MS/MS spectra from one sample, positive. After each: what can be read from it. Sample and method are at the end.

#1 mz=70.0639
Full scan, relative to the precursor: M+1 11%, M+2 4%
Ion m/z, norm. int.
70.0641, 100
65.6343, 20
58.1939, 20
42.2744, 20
Ion formula C4H8N+; adduct and structure open. A better scan would help confirm this. tR 3.6 min. Energy setting: 20.

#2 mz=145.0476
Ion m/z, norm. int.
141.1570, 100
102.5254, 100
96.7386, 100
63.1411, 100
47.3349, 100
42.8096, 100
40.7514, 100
Best ion formula, uncertain: C6H9O4+. A better scan would help confirm this. Much of the strong signal is not assigned to this ion. tR 3.6 min. Energy setting: 20.

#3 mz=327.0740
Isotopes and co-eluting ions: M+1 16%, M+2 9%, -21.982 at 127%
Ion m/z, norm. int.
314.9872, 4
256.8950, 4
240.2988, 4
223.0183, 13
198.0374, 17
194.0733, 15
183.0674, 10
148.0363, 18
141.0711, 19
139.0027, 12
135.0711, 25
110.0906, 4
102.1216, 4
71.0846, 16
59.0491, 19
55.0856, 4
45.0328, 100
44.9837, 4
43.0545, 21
Tentative formulas, best first: C15H16N2NaO3S+ (81% of fragment height). Low-mass fragments fit 71.0846 C5H11+, 59.0491 C3H7O+, 45.0328 C2H5O+, 43.0545 C3H7+. tR 3.4 min. Energy setting: 20.

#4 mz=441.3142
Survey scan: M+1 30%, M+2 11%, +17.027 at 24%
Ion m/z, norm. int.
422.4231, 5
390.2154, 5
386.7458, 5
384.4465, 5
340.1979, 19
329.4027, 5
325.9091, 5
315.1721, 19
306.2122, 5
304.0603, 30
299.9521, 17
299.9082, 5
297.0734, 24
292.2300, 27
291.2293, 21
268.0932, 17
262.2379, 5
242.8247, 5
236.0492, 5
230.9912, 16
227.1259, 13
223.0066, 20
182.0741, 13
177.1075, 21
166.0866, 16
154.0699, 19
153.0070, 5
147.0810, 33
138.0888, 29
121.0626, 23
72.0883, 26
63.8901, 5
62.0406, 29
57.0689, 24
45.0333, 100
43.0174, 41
Low-mass fragments fit 57.0689 C4H9+, 45.0333 C2H5O+, 43.0174 C2H3O+. tR 3.4 min. Energy setting: 20.

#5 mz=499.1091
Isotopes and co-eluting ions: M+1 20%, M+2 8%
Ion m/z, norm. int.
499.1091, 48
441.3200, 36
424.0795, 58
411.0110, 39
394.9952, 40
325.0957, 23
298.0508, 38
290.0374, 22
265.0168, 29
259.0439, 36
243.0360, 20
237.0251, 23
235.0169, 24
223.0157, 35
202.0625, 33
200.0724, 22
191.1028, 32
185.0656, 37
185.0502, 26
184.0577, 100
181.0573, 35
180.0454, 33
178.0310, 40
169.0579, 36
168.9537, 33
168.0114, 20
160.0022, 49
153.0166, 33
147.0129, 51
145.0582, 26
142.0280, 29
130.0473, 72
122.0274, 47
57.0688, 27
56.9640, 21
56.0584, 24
Losses from the precursor: C2H5NO2 to 424.0795. Low-mass fragments fit 145.0582 C5H9N2O3+, 57.0688 C4H9+. tR 3.5 min. Energy setting: 20.

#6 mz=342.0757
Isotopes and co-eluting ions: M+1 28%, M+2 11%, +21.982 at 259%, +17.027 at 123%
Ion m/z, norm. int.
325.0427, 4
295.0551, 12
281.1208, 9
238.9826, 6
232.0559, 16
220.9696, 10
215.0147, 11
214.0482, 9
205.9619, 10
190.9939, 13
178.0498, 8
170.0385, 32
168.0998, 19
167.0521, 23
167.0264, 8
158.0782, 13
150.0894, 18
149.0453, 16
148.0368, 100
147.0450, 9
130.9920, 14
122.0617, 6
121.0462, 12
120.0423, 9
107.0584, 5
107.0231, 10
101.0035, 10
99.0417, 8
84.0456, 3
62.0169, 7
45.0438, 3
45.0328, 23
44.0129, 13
Best ion formula, uncertain: C14H16NO9+. A better scan would help confirm this. (p = 0.78). tR 3.6 min. Energy setting: 20.
Peak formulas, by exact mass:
  214.0482 C12H8NO3+
  178.0498 C9H8NO3+
  150.0894 C9H12NO+
  149.0453 C5H9O5+
  148.0368 C8H6NO2+
  147.0450 C9H7O2+
  120.0423 C7H6NO+
  99.0417 C5H7O2+
  45.0328 C2H5O+
  44.0129 CH2NO+

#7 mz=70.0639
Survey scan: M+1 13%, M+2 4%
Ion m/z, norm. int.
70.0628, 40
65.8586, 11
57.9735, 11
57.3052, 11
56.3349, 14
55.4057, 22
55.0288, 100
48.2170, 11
Ion formula C4H8N+; adduct and structure open. A better scan would help confirm this. Much of the strong signal is not assigned to this ion. tR 3.5 min. Energy setting: 20.

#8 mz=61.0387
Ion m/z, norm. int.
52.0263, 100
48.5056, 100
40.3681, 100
Ion formula CH5N2O+; adduct and structure open. A better scan would help confirm this. Much of the strong signal is not assigned to this ion. tR 3.5 min. Energy setting: 20.

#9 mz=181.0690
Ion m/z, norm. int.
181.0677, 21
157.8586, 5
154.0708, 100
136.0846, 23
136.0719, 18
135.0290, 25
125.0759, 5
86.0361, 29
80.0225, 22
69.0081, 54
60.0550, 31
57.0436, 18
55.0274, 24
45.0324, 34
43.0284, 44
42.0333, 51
Ion C7H9N4O2+, likely [M+H]+ of C7H8N4O2; structure open. Likely class: Imidazopyrimidines. A better scan would help confirm this. (p = 0.76). tR 3.4 min. Energy setting: 20.
Peak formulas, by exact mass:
  135.0290 C5H3N4O+ (loss of C2H6O)
  80.0225 C3H2N3+
  69.0081 C2HN2O+
  57.0436 C2H5N2+
  55.0274 C2H3N2+
  45.0324 C2H5O+
  42.0333 C2H4N+
Chance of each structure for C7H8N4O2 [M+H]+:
  Paraxanthine, Cn1c(O)nc2ncn(C)c2c1=O (36%)
  Theophylline, Cn1c(=O)c2[nH]cnc2n(C)c1=O (10%)
  1,7-dimethyl-9H-purine-6,8-dione, Cn1cnc2[nH]c(=O)n(C)c2c1=O (7%)
  none of these (47%)

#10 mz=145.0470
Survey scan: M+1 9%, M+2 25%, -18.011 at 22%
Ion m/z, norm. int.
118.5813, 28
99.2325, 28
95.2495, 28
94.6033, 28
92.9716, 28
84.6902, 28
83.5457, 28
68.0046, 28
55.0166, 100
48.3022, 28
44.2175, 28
Ion formula C6H9O4+; adduct and structure open. A better scan would help confirm this. Much of the strong signal is not assigned to this ion. tR 3.6 min. Energy setting: 20.

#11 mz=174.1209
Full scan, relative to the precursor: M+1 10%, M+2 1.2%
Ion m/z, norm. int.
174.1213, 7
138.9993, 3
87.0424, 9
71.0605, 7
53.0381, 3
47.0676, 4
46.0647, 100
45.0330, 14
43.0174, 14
Ion C7H16N3O2+, likely [M+H]+ of C7H15N3O2; structure open. Likely class: Carboxylic acids and derivatives. (p = 0.90). tR 3.5 min. Energy setting: 20.
Peak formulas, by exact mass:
  174.1213 C7H16N3O2+ precursor
  71.0605 C3H7N2+
  46.0647 C2H8N+
  45.0330 C2H5O+
  43.0174 C2H3O+
Chance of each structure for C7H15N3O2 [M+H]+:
  4-[[amino(dimethylamino)methylidene]amino]butanoic acid, CN(C)C(N)=NCCCC(=O)O (45%)
  none of these (55%)

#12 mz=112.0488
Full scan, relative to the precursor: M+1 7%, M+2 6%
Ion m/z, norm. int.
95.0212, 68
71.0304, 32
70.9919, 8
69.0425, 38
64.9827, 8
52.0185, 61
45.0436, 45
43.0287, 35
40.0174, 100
[M+H]+ of C4H5N3O; best candidate, uncertain: Cytosine, N=c1ccnc(O)[nH]1. (p = 0.60). tR 3.6 min. Energy setting: 20.
Peak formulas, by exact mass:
  69.0425 C3H5N2+ (loss of HNCO)
  52.0185 C3H2N+ (loss of CH4N2O)
  40.0174 C2H2N+ (loss of C2H4N2O)
Chance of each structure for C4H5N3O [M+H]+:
  Cytosine, N=c1ccnc(O)[nH]1 (60%)
  none of these (40%)

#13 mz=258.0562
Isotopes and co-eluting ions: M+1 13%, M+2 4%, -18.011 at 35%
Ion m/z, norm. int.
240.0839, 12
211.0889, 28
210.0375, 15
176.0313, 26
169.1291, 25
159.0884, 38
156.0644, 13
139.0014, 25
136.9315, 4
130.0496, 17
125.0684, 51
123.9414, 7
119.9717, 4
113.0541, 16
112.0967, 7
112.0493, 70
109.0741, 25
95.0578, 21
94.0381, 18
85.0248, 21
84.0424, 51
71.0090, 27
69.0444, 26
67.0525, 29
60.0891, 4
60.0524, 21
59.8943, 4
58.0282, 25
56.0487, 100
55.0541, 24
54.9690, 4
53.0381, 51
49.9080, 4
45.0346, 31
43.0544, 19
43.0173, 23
Best ion formula, uncertain: C10H12NO7+. Possibly formed in the source. (p = 0.72). tR 3.5 min. Energy setting: 20.
Peak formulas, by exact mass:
  210.0375 C9H8NO5+ (loss of CH4O2)
  156.0644 C7H10NO3+
  130.0496 C5H8NO3+
  84.0424 C4H6NO+
  67.0525 C5H7+
  58.0282 C2H4NO+
  56.0487 C3H6N+
  55.0541 C4H7+
  53.0381 C4H5+
  45.0346 C2H5O+
  43.0544 C3H7+
  43.0173 C2H3O+

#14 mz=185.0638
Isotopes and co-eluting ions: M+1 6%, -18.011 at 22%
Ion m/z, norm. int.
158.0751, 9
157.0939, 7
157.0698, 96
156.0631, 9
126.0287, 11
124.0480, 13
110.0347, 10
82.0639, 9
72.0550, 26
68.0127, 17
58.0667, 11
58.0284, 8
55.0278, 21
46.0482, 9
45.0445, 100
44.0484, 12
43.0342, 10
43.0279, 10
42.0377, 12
Ion C6H9N4O3+, likely [M+H]+ of C6H8N4O3; structure open. A better scan would help confirm this. (p = 0.85). tR 3.6 min. Energy setting: 20.
Peak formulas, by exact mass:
  157.0698 C5H9N4O2+ (loss of CO)
  126.0287 C4H4N3O2+ (loss of C2H5NO)
  110.0347 C4H4N3O+ (loss of C2H5NO2)
  82.0639 C5H8N+
  68.0127 C3H2NO+
  58.0667 C3H8N+
  58.0284 C2H4NO+
  55.0278 C2H3N2+
  44.0484 C2H6N+

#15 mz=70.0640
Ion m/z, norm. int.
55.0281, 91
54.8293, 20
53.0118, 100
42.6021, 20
Ion formula C4H8N+; adduct and structure open. A better scan would help confirm this. Much of the strong signal is not assigned to this ion. tR 3.5 min. Energy setting: 20.

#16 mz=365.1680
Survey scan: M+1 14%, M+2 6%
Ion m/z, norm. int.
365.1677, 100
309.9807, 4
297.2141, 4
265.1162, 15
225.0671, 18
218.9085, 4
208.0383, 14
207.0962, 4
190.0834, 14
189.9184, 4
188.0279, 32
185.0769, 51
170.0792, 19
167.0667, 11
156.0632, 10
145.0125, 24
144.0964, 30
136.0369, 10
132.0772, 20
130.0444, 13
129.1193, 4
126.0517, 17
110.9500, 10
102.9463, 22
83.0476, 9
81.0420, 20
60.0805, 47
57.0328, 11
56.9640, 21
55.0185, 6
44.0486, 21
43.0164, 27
Low-mass fragments fit 60.0805 C3H10N+, 57.0328 C3H5O+, 55.0185 C3H3O+, 44.0486 C2H6N+, 43.0164 C2H3O+. tR 3.4 min. Energy setting: 20.

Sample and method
Species: Homo sapiens
Mass spectrometer: Bruker TIMS tof MS
Sample: material: urine; extract: untreated raw urine; factor: Metabolite peak Area; chromatography: Reversed phase; Bruker Intensity Solo 1.8 C18-2 (2.1 × 100 mm 1.8 μm 90 Å); sample source: Urine
Dataset: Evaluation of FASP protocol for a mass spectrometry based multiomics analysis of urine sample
